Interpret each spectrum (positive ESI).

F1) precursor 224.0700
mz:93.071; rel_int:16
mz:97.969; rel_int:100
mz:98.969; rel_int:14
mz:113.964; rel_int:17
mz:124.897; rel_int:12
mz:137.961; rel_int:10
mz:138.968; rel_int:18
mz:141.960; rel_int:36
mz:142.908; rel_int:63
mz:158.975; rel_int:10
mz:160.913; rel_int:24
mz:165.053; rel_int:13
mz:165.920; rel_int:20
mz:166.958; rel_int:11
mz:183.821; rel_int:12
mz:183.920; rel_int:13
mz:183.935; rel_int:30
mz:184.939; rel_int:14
Likely inorganic or metal-containing ion. It comes off at 0.8 min.

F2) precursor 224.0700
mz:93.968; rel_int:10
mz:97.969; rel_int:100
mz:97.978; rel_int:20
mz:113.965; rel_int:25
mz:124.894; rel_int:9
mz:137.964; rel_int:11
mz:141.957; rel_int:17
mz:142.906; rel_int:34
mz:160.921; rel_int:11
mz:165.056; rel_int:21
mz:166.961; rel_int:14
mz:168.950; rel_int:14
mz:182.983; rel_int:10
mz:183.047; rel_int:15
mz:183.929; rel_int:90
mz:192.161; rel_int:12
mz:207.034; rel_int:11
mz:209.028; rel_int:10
Likely inorganic or metal-containing ion. This scan alone may not settle the call. It comes off at 0.8 min.

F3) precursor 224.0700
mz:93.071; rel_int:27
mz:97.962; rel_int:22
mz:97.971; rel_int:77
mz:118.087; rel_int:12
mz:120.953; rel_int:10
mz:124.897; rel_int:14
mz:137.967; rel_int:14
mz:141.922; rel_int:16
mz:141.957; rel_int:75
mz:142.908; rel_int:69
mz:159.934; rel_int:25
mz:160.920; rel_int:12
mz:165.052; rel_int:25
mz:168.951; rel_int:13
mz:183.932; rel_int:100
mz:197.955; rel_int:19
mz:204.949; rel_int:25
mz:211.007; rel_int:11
Likely inorganic or metal-containing ion. This scan alone may not settle the call. It comes off at 0.8 min.

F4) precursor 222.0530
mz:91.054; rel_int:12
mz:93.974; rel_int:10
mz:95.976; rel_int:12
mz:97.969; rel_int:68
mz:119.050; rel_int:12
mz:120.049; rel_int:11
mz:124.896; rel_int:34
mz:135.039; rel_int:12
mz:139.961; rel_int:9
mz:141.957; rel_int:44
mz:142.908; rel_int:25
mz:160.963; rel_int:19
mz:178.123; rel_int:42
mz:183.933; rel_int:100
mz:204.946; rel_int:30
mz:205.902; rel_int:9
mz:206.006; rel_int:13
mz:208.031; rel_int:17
Formula: undetermined. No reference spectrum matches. It comes off at 0.8 min.

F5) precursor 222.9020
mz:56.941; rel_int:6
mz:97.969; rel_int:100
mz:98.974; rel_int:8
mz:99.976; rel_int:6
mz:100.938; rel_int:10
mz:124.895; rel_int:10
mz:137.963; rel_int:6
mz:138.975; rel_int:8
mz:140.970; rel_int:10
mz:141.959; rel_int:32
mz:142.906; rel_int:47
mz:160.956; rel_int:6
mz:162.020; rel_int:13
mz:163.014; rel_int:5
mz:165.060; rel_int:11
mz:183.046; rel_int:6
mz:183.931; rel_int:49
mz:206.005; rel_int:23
Likely inorganic or metal-containing ion. It comes off at 0.8 min.

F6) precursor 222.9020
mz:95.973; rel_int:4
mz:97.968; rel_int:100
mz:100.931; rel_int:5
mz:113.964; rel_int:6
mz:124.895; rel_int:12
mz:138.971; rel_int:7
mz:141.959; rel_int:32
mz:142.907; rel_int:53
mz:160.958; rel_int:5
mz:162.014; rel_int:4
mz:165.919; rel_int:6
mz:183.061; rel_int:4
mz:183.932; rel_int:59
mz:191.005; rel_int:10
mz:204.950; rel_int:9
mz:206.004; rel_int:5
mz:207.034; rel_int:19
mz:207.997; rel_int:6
Likely inorganic or metal-containing ion. It comes off at 0.8 min.

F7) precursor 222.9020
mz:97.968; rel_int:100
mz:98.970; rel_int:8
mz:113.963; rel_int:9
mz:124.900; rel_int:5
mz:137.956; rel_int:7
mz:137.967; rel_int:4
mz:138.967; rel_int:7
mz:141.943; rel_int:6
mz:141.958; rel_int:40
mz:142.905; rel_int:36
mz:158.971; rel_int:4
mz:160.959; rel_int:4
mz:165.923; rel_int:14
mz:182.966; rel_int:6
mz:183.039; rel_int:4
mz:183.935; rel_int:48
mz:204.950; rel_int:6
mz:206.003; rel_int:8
Likely inorganic or metal-containing ion. It comes off at 0.8 min.

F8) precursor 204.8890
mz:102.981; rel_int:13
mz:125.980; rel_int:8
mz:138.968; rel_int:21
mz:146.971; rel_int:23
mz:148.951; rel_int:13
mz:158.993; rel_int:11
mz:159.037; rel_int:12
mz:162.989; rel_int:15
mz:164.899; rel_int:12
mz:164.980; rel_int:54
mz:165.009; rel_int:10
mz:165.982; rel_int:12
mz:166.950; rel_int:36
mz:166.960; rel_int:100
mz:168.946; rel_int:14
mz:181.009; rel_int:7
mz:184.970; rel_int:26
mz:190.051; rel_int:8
Likely inorganic or metal-containing ion. It comes off at 1.0 min.

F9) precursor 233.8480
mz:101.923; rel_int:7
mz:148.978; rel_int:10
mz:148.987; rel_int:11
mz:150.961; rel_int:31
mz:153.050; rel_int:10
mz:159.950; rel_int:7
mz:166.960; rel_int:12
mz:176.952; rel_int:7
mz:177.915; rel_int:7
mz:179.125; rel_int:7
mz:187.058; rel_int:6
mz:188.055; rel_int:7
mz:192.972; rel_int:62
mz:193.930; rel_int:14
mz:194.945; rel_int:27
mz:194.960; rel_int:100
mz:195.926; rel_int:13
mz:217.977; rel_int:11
Likely inorganic or metal-containing ion. It comes off at 1.0 min.

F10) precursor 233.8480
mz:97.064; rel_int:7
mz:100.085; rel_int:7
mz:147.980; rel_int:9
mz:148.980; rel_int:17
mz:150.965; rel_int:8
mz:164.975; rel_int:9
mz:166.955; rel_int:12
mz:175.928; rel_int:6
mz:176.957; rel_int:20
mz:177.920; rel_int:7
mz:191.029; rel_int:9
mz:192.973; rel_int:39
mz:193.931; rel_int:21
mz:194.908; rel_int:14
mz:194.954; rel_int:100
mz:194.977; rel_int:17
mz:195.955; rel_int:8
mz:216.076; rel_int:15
Likely inorganic or metal-containing ion. It comes off at 1.1 min.

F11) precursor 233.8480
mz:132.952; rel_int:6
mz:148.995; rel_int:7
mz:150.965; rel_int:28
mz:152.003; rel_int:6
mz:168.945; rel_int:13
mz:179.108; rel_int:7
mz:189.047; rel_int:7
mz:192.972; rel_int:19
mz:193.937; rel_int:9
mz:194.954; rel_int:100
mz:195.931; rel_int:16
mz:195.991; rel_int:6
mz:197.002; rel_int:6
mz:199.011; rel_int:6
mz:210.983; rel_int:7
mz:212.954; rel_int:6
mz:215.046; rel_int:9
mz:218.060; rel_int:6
Tentative composition C4BrCl2NNa+. This scan alone may not settle the call. Some main peaks are unassigned, so the spectrum may be mixed. It comes off at 1.1 min.

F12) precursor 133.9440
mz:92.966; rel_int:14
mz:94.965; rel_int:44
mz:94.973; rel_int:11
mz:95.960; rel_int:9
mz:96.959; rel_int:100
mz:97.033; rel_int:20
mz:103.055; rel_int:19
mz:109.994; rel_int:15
Likely inorganic or metal-containing ion. It comes off at 1.1 min.

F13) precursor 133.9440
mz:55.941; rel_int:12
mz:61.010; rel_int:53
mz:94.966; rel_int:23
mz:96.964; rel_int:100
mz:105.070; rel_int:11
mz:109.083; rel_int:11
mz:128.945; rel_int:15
Likely inorganic or metal-containing ion. It comes off at 1.1 min.

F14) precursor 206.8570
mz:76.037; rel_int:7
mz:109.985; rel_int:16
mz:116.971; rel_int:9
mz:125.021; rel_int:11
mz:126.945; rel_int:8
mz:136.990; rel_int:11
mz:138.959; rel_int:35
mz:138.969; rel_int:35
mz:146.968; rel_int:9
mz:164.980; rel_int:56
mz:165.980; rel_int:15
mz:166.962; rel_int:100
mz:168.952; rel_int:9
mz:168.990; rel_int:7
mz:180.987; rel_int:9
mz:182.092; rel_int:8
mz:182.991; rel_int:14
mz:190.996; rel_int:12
Likely inorganic or metal-containing ion. It comes off at 1.1 min.

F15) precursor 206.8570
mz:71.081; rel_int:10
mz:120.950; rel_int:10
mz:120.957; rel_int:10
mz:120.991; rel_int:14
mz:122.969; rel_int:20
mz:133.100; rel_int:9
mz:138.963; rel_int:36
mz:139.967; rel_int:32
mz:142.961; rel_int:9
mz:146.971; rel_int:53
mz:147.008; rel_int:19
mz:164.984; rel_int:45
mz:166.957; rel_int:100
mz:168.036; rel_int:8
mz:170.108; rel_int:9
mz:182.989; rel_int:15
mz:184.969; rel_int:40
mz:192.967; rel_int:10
Likely inorganic or metal-containing ion. It comes off at 1.1 min.

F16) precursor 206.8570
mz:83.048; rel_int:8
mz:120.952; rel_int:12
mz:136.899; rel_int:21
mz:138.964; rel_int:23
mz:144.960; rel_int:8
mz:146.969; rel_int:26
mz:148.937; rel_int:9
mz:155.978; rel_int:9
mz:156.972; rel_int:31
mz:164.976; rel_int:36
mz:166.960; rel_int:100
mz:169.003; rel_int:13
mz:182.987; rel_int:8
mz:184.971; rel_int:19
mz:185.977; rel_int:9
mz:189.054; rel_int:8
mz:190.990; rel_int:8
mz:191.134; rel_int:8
Likely inorganic or metal-containing ion. It comes off at 1.1 min.

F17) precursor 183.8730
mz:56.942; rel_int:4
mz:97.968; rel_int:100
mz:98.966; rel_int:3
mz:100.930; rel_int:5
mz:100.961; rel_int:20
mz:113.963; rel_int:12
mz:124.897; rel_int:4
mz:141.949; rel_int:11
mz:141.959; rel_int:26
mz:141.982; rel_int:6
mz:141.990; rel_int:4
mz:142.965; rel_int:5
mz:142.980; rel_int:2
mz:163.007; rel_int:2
Likely inorganic or metal-containing ion. It comes off at 1.2 min.

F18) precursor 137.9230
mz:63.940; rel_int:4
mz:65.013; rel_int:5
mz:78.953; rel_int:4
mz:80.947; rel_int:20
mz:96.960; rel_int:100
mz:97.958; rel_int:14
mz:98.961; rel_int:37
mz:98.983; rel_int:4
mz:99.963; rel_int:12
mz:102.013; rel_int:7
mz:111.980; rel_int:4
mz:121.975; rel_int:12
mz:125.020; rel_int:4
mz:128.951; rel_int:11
Likely inorganic or metal-containing ion. It comes off at 1.2 min.

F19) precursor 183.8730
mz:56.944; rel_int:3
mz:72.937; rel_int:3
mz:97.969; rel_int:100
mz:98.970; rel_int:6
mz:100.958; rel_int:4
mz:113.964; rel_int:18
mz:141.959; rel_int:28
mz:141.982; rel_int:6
Likely inorganic or metal-containing ion. It comes off at 1.2 min.

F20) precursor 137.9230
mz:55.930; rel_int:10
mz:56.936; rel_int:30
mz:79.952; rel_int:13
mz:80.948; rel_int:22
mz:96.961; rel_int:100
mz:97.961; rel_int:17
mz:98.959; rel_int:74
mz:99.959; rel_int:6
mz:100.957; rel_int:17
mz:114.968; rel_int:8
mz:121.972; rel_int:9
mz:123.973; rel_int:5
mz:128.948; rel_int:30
Likely inorganic or metal-containing ion. It comes off at 1.2 min.

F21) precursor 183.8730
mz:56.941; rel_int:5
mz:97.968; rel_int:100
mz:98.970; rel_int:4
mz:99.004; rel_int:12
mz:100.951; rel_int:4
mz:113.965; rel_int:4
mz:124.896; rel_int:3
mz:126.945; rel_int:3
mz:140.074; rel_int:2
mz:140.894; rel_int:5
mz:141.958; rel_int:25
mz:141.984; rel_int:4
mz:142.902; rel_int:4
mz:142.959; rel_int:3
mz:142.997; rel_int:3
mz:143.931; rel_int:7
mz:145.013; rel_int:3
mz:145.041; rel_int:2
Likely inorganic or metal-containing ion. It comes off at 1.2 min.

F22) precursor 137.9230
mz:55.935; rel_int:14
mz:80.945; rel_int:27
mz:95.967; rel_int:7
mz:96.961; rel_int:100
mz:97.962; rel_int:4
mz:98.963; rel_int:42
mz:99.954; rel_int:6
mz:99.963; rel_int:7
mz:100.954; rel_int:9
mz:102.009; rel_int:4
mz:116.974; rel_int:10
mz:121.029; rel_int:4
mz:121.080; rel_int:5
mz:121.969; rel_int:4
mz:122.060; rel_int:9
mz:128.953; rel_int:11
Likely inorganic or metal-containing ion. It comes off at 1.2 min.

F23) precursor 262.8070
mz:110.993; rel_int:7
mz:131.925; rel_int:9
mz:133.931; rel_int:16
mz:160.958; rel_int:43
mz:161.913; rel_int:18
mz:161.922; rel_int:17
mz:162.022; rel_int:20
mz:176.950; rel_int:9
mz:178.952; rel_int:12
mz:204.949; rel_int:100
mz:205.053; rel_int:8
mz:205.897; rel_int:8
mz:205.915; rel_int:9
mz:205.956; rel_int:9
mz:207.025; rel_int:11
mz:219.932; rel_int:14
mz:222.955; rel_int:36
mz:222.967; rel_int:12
Likely inorganic or metal-containing ion. It comes off at 1.2 min.

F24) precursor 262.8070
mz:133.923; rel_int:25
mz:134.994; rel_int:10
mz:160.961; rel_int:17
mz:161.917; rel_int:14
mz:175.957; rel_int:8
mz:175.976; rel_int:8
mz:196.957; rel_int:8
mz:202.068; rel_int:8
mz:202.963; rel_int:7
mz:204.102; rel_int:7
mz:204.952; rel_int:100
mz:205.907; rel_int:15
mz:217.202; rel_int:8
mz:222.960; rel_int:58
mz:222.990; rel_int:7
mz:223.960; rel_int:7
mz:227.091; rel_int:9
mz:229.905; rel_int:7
Likely inorganic or metal-containing ion. It comes off at 1.2 min.

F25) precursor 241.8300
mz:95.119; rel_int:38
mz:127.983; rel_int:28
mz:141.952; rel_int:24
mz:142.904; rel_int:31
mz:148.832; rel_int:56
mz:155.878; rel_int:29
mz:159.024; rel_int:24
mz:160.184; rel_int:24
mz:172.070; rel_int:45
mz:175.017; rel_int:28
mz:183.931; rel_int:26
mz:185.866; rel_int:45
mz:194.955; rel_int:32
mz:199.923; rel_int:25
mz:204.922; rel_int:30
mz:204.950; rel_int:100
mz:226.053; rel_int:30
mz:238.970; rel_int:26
Likely inorganic or metal-containing ion. It comes off at 1.2 min.

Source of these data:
Acquired on: Xevo TQ MS
Study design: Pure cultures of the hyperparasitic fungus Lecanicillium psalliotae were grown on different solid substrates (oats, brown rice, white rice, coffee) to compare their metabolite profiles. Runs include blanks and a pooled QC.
Sample metadata: run type: blank
Title: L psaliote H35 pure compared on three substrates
Keywords: Hyperparasite fungi
MassIVE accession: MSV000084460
